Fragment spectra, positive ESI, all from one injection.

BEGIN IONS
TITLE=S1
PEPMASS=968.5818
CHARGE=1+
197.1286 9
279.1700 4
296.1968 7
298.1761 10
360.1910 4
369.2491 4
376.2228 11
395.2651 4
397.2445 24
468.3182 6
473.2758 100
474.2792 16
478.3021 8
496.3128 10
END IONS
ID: Tentatively CC(C)CC(NC(=O)C(Cc1ccccc1)NC(=O)C1CCCN1C(=O)C1CCCN1C(=O)C(NC(=O)C(NC(=O)C(NC(=O)C1CCCN1C(=O)C(N)C(C)O)C(C)C)C(C)C)C(C)C)C(=O)O or a related isomer (C49H77N9O11, [M+H]+). Likely class: Polypeptides. Estimated probability 0.50. Elutes at 261 s.
Peak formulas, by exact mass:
376.2228 C20H30N3O4+
298.1761 C14H24N3O4+
296.1968 C15H26N3O3+
279.1700 C15H23N2O3+
197.1286 C10H17N2O2+
Candidates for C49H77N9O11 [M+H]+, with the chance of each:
0.38 CC(C)CC(NC(=O)C(Cc1ccccc1)NC(=O)C1CCCN1C(=O)C1CCCN1C(=O)C(NC(=O)C(NC(=O)C(NC(=O)C1CCCN1C(=O)C(N)C(C)O)C(C)C)C(C)C)C(C)C)C(=O)O
0.62 none of these

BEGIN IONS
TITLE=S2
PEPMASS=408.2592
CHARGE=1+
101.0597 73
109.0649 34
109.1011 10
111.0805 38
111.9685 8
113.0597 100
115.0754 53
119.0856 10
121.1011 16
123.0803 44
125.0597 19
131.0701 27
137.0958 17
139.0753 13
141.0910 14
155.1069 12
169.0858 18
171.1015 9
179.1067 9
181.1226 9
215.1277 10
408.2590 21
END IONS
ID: Likely formula C19H34O8 ([M+NH4]+, ion C19H38NO8+). Estimated probability 0.76. Elutes at 297 s.
Peak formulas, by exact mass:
408.2590 C19H38NO8+ precursor
215.1277 C11H19O4+
181.1226 C11H17O2+
179.1067 C11H15O2+
171.1015 C9H15O3+
169.0858 C9H13O3+
155.1069 C9H15O2+
141.0910 C8H13O2+
139.0753 C8H11O2+
137.0958 C9H13O+
131.0701 C6H11O3+
125.0597 C7H9O2+
123.0803 C8H11O+
121.1011 C9H13+
119.0856 C9H11+
115.0754 C6H11O2+
113.0597 C6H9O2+
111.0805 C7H11O+
109.1011 C8H13+
109.0649 C7H9O+
101.0597 C5H9O2+

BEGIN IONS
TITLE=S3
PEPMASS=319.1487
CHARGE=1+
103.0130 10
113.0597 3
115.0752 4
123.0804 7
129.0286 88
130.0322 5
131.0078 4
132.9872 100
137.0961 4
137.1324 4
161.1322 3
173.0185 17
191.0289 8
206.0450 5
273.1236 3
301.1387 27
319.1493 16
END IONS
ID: Losses from the precursor: H2O to 301.1387. Small ions: 123.0804 C8H11O+. Elutes at 298 s.

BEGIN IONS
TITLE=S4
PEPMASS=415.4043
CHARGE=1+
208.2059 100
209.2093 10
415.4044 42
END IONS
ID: Ion formula probably C28H51N2+. Estimated probability 0.64. Elutes at 317 s.
Peak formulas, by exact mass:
415.4044 C28H51N2+ precursor
208.2059 C14H26N+

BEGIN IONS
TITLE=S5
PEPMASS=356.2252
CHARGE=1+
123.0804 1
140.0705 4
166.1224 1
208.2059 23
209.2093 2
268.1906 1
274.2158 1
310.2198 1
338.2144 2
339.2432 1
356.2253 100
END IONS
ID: Candidate ion formulas, none certain: C19H34NO3S+ 0.89. Top candidate: [M+H]+ of C19H33NO3S. Assuming C19H34NO3S+: main product ions: 338.2144 C19H32NO2S+, 310.2198 C18H32NOS+, 268.1906 C15H26NO3+, 208.2059 C14H26N+, 140.0705 C7H10NO2+. Elutes at 324 s.

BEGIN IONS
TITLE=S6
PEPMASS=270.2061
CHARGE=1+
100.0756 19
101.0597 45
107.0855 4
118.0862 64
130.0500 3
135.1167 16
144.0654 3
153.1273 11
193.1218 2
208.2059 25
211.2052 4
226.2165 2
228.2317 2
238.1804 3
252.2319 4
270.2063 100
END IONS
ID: Likely formula C15H27NO3 ([M+H]+, ion C15H28NO3+). Estimated probability 0.72. Elutes at 326 s.
Peak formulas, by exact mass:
270.2063 C15H28NO3+ precursor
238.1804 C14H24NO2+ (loss of CH4O)
211.2052 C14H27O+ (loss of CHNO2)
208.2059 C14H26N+ (loss of CH2O3)
153.1273 C10H17O+
144.0654 C6H10NO3+
135.1167 C10H15+
130.0500 C5H8NO3+
118.0862 C5H12NO2+
107.0855 C8H11+
101.0597 C5H9O2+
100.0756 C5H10NO+

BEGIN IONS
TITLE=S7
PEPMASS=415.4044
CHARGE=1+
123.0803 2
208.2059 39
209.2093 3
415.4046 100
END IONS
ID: Possibly a dimer of the ion at 208.2059. Candidate ion formulas, none certain: C28H51N2+ 0.45. Elutes at 338 s.

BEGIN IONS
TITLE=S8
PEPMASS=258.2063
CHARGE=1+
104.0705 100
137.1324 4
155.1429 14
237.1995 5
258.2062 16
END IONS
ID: Likely formula C14H27NO3 ([M+H]+, ion C14H28NO3+). Estimated probability 0.75. Elutes at 354 s.
Peak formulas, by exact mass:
258.2062 C14H28NO3+ precursor
155.1429 C10H19O+
137.1324 C10H17+
104.0705 C4H10NO2+

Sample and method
Sample origin: Pseudomonas sp. OV657
MS platform: Q Exactive
Extract: methanol-water (1:1)
Method: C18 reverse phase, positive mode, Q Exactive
Strain: Pseudomonas sp. OV657
Material: culture supernatant
Medium: R2A
Project: Populus trees 153 microbial isolates
